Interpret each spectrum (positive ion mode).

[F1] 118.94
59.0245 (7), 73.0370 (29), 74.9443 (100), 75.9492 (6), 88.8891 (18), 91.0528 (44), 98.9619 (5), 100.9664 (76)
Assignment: Reads as inorganic or metal-containing ion. A better scan would help confirm this. Confidence 0.78. Retention time: 304 s.

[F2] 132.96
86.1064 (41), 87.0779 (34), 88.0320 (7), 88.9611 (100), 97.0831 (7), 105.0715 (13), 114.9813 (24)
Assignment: Reads as inorganic or metal-containing ion. A better scan would help confirm this. Confidence 0.78. Retention time: 304 s.

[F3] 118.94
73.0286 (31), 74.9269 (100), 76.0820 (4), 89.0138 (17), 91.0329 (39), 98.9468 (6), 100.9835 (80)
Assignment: Reads as inorganic or metal-containing ion. A better scan would help confirm this. Confidence 0.78. Retention time: 305 s.

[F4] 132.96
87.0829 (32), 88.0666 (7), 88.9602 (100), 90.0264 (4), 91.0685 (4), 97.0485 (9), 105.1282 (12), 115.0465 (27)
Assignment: Reads as inorganic or metal-containing ion. A better scan would help confirm this. Confidence 0.78. Retention time: 306 s.

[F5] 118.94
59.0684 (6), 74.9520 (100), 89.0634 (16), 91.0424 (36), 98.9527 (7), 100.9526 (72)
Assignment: Reads as inorganic or metal-containing ion. A better scan would help confirm this. Confidence 0.78. Retention time: 306 s.

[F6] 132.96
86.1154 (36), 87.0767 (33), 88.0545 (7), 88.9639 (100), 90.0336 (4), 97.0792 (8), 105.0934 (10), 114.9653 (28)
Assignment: Reads as inorganic or metal-containing ion. A better scan would help confirm this. Confidence 0.78. Retention time: 307 s.

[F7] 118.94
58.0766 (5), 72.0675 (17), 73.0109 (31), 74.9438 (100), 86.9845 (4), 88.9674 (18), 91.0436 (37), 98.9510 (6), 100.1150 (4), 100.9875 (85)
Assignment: Reads as inorganic or metal-containing ion. A better scan would help confirm this. Confidence 0.78. Retention time: 307 s.

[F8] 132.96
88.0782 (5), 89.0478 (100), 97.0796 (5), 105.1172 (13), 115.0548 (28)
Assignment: Reads as inorganic or metal-containing ion. A better scan would help confirm this. Confidence 0.78. Retention time: 308 s.

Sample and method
Instrument: LTQ Orbitrap Velos (Thermo Scientific)
Sample metadata: run type: pooled QC
Data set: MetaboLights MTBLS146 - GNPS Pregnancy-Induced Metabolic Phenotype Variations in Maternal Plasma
